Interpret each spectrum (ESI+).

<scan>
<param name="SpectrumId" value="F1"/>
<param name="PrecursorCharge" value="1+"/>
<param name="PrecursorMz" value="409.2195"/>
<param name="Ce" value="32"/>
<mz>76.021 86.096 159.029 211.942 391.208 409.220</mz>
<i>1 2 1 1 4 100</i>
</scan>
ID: Small ions: 159.029 C6H7O5+, 86.096 C5H12N+. Often a marker: 86.096 (leucine or isoleucine immonium); isomers are possible. Formula candidates: C17H33N2O9+ (score 0.15, explains 71%). It comes off at 8.3 min.

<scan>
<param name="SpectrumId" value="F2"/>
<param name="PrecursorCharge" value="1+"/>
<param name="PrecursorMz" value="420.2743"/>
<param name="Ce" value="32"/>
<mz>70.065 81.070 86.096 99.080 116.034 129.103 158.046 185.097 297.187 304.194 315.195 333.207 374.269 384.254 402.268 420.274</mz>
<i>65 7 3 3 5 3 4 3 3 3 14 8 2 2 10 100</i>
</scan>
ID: Best ion formula, uncertain: C24H38NO5+. It comes off at 8.3 min.
Assigned peaks: 70.065 C4H8N+; 81.070 C6H9+; 86.096 C5H12N+; 99.080 C6H11O+; 116.034 C4H6NO3+; 158.046 C6H8NO4+; 185.097 C13H13O+; 315.195 C20H27O3+; 333.207 C20H29O4+ (loss of C4H9NO); 420.274 C24H38NO5+ (precursor)

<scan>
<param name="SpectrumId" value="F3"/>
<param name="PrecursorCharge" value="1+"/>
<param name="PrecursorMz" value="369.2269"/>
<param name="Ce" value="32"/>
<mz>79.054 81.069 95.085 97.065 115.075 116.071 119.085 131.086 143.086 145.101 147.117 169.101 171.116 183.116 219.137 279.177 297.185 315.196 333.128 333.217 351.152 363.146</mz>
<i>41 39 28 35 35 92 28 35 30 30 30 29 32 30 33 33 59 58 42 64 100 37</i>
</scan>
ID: Mass differences fit 3 H2O to 315.196. Small ions: 169.101 C13H13+, 147.117 C11H15+, 145.101 C11H13+, 143.086 C11H11+, 119.085 C9H11+, 116.071 C5H10NO2+, 115.075 C6H11O2+, 97.065 C6H9O+, 95.085 C7H11+, 81.069 C6H9+, 79.054 C6H7+. It comes off at 8.4 min.

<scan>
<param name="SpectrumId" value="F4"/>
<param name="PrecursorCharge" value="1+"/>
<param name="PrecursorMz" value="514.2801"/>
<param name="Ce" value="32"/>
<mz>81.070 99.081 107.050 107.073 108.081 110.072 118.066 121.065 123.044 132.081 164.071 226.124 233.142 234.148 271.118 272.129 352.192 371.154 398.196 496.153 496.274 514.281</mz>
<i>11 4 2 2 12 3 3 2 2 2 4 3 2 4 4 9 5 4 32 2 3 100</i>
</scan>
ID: Best ion formula, uncertain: C29H40NO7+. It comes off at 8.3 min.
Assigned peaks: 81.070 C6H9+; 99.081 C6H11O+; 107.050 C7H7O+; 108.081 C7H10N+; 118.066 C8H8N+; 121.065 C8H9O+; 123.044 C7H7O2+; 132.081 C9H10N+; 164.071 C9H10NO2+; 234.148 C14H20NO2+; 271.118 C13H19O6+; 272.129 C16H18NO3+; 352.192 C22H26NO3+; 398.196 C23H28NO5+; 514.281 C29H40NO7+ (precursor)

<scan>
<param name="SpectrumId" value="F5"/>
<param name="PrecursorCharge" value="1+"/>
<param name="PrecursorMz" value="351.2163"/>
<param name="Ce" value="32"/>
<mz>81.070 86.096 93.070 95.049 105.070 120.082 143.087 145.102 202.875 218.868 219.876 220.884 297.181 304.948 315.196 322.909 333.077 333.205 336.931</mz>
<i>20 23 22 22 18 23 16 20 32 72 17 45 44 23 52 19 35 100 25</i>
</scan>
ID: Mass differences fit H2O to 333.205, 2 H2O to 315.196. Small ions: 145.102 C11H13+, 105.070 C8H9+, 95.049 C6H7O+, 93.070 C7H9+, 86.096 C5H12N+, 81.070 C6H9+. Often a marker: 86.096 (leucine or isoleucine immonium); isomers are possible. It comes off at 8.3 min.

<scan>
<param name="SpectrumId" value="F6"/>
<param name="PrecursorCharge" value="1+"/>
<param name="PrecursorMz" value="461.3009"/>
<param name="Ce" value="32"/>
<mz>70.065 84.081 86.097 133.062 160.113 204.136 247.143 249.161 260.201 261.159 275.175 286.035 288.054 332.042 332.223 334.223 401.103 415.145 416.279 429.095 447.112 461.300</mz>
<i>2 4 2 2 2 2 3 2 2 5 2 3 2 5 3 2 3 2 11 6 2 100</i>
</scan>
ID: Best ion formula, uncertain: C26H41N2O5+. A better scan would help confirm this. It comes off at 8.3 min.
Assigned peaks: 70.065 C4H8N+; 84.081 C5H10N+; 86.097 C5H12N+; 133.062 C4H9N2O3+; 160.113 C11H14N+; 247.143 C14H19N2O2+; 260.201 C17H26NO+; 261.159 C15H21N2O2+; 332.223 C20H30NO3+; 416.279 C25H38NO4+ (loss of CH3NO); 461.300 C26H41N2O5+ (precursor)

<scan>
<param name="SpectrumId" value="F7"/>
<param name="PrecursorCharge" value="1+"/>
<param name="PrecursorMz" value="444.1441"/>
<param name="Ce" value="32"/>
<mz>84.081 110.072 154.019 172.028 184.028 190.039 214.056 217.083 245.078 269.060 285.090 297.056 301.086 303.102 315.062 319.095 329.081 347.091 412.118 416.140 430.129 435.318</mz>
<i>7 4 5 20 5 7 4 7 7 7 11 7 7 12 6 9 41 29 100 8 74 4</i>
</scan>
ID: Mass differences fit CH4O to 412.118. Small ions: 84.081 C5H10N+. It comes off at 8.4 min.

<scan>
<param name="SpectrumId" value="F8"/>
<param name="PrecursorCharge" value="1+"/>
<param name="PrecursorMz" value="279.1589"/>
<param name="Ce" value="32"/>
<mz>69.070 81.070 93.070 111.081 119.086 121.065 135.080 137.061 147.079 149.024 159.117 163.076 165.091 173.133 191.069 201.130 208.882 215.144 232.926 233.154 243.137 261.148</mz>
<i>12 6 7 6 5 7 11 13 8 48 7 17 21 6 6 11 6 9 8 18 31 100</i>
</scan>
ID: C16H23O4+; most likely C16H22O4 as [M+H]+. No structure assigned. It comes off at 8.4 min.
Assigned peaks: 69.070 C5H9+; 81.070 C6H9+; 93.070 C7H9+; 111.081 C7H11O+; 119.086 C9H11+; 121.065 C8H9O+; 135.080 C9H11O+; 137.061 C8H9O2+; 149.024 C8H5O3+; 159.117 C12H15+; 163.076 C10H11O2+; 165.091 C10H13O2+; 173.133 C13H17+; 215.144 C15H19O+ (loss of CH2O2 + H2O); 233.154 C15H21O2+ (loss of CH2O2); 261.148 C16H21O3+ (loss of H2O)

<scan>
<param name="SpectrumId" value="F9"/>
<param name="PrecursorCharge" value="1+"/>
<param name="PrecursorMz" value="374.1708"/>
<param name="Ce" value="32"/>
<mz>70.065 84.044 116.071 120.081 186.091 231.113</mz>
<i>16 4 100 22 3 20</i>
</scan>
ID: [M+H]+ of C19H23N3O5; a weak lead is O=C1CCC(C(=O)NC(Cc2ccccc2)C(=O)N2CCCC2C(=O)O)N1 or something close to it. It comes off at 8.3 min.
Structure candidates, most likely first: O=C1CCC(C(=O)NC(Cc2ccccc2)C(=O)N2CCCC2C(=O)O)N1 as [M+H]+ 0.62; Glu-Phe-Pro, NC(CCC(=O)O)C(=O)NC(Cc1ccccc1)C(=O)N1CCCC1C(=O)O as [M+H-H2O]+ 0.08; not listed 0.30
Assigned peaks: 70.065 C4H8N+; 116.071 C5H10NO2+; 120.081 C8H10N+; 231.113 C13H15N2O2+

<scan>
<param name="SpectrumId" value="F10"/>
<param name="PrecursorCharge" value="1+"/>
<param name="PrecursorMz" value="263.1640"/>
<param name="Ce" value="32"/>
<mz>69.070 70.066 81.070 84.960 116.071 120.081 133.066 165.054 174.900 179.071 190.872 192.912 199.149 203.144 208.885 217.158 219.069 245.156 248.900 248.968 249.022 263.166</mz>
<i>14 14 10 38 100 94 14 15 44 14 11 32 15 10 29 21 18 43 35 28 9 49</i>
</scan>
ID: Mass differences fit CH2O2 to 217.158, CH2O2 + H2O to 199.149. Small ions: 81.070 C6H9+, 70.066 C4H8N+, 69.070 C5H9+. It comes off at 8.4 min.

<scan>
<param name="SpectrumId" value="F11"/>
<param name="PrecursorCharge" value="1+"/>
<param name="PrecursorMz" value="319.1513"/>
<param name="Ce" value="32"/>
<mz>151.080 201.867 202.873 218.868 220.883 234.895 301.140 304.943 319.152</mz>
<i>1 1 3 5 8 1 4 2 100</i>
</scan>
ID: Best ion formula, uncertain: C16H24NaO5+. A better scan would help confirm this. It comes off at 8.4 min.

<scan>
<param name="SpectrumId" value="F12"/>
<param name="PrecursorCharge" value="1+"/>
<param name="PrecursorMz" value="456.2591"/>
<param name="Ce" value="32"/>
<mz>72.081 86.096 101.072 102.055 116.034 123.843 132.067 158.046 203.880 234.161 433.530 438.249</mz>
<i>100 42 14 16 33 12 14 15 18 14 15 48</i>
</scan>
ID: Composition C23H38NO8+; not identified further. A better scan would help confirm this. It comes off at 8.3 min.
Assigned peaks: 72.081 C4H10N+; 86.096 C5H12N+; 102.055 C4H8NO2+; 116.034 C4H6NO3+; 158.046 C6H8NO4+; 234.161 C15H22O2+•; 438.249 C23H36NO7+ (loss of H2O)

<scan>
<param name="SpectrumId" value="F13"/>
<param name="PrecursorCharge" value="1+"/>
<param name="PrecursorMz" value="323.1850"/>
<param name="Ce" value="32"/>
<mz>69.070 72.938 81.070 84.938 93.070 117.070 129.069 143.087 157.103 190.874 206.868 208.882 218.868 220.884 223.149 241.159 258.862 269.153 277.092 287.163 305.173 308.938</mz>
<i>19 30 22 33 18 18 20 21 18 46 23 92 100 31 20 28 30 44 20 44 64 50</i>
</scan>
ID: Best ion formula, uncertain: C18H27O5+. Much of the strong signal is not assigned to this ion. It comes off at 8.4 min.

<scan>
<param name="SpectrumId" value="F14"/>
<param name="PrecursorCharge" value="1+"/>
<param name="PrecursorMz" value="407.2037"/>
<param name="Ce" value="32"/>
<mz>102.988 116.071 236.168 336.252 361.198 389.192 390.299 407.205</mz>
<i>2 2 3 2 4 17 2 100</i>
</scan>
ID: Best ion formula, uncertain: C20H32NaO7+. It comes off at 8.3 min.

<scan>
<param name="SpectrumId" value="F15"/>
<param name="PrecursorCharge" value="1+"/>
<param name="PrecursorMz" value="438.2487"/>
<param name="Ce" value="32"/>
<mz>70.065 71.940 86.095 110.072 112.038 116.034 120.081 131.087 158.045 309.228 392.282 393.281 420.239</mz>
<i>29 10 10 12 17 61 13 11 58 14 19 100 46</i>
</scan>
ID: Best ion formula, uncertain: C23H36NO7+. A better scan would help confirm this. The spectrum may be mixed. It comes off at 8.3 min.
Assigned peaks: 70.065 C4H8N+; 116.034 C4H6NO3+; 120.081 C8H10N+; 158.045 C6H8NO4+; 420.239 C23H34NO6+ (loss of H2O)

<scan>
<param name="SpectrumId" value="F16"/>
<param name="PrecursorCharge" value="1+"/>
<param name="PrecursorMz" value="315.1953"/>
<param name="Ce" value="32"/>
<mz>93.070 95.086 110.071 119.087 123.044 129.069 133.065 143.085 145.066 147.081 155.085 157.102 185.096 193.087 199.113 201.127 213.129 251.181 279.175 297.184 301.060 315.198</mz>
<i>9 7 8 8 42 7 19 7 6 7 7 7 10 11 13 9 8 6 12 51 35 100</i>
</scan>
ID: Mass differences fit H2O to 297.184, 2 H2O to 279.175. Small ions: 157.102 C12H13+, 155.085 C12H11+, 123.044 C7H7O2+, 110.071 C5H8N3+, 95.086 C7H11+, 93.070 C7H9+. Often a marker: 110.071 (histidine immonium); isomers are possible. It comes off at 8.3 min.

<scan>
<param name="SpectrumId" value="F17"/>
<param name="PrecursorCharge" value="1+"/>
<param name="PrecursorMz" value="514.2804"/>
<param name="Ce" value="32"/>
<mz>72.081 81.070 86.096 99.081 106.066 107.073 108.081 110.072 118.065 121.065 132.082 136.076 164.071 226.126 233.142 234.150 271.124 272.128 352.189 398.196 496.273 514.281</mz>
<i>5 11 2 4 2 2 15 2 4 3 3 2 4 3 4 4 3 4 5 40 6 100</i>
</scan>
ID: Best ion formula, uncertain: C29H40NO7+. It comes off at 8.4 min.
Assigned peaks: 72.081 C4H10N+; 81.070 C6H9+; 86.096 C5H12N+; 99.081 C6H11O+; 108.081 C7H10N+; 118.065 C8H8N+; 121.065 C8H9O+; 132.082 C9H10N+; 136.076 C8H10NO+; 164.071 C9H10NO2+; 272.128 C16H18NO3+; 352.189 C19H28O6+•; 398.196 C23H28NO5+; 514.281 C29H40NO7+ (precursor)

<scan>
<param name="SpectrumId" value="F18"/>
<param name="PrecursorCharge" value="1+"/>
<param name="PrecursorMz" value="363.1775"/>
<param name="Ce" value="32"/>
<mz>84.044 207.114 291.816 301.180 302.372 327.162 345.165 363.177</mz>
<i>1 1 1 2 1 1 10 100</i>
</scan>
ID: Composition C18H28NaO6+; not identified further. A better scan would help confirm this. It comes off at 8.3 min.

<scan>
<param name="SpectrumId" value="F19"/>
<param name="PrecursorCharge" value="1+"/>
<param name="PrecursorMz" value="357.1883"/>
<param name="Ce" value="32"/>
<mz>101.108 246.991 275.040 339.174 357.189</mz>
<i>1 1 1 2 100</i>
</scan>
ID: Best ion formula, uncertain: C16H30NaO7+. A better scan would help confirm this. It comes off at 8.4 min.

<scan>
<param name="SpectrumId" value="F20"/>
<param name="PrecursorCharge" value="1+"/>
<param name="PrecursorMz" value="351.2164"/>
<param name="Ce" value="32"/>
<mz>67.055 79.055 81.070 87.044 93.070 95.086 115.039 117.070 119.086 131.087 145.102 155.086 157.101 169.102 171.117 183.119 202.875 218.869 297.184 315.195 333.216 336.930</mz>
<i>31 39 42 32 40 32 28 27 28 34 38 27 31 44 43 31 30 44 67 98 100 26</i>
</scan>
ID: Mass differences fit 2 H2O to 315.195, 3 H2O to 297.184. Small ions: 171.117 C13H15+, 169.102 C13H13+, 157.101 C12H13+, 145.102 C11H13+, 117.070 C9H9+, 115.039 C5H7O3+, 95.086 C7H11+, 93.070 C7H9+, 87.044 C4H7O2+, 81.070 C6H9+, 79.055 C6H7+, 67.055 C5H7+. It comes off at 8.4 min.

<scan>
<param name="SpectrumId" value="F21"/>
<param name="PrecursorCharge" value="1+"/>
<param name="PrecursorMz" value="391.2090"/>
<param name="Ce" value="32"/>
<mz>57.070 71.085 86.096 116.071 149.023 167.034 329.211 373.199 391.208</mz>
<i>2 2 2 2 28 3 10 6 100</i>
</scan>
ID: Likely Rhomotoxin, CC1(O)CC23CC(O)C4(O)C(C5OC5C4(C)C)C(C)(O)C2CCC1C3O (C20H32O6, [M+Na]+). A better scan would help confirm this. It comes off at 8.4 min.
Structure candidates for C20H32O6 [M+Na]+, most likely first: Rhomotoxin, CC1(O)CC23CC(O)C4(O)C(C5OC5C4(C)C)C(C)(O)C2CCC1C3O 0.78; not listed 0.22
Assigned peaks: 57.070 C4H9+; 71.085 C5H11+; 149.023 C8H5O3+; 167.034 C8H7O4+; 373.199 C20H30NaO5+ (loss of H2O); 391.208 C20H32NaO6+ (precursor)

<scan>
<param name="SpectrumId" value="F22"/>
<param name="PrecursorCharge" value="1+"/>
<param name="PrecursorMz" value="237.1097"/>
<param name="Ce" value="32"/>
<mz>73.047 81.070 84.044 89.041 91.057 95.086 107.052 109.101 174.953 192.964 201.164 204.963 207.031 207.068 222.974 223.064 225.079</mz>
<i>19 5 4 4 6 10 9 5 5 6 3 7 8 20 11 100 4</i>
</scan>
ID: Reads as siloxane background ion. The spectrum may be mixed. It comes off at 8.4 min.

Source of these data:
Mass spectrometer: Thermo Q Exactive HF-X Orbitrap
Sample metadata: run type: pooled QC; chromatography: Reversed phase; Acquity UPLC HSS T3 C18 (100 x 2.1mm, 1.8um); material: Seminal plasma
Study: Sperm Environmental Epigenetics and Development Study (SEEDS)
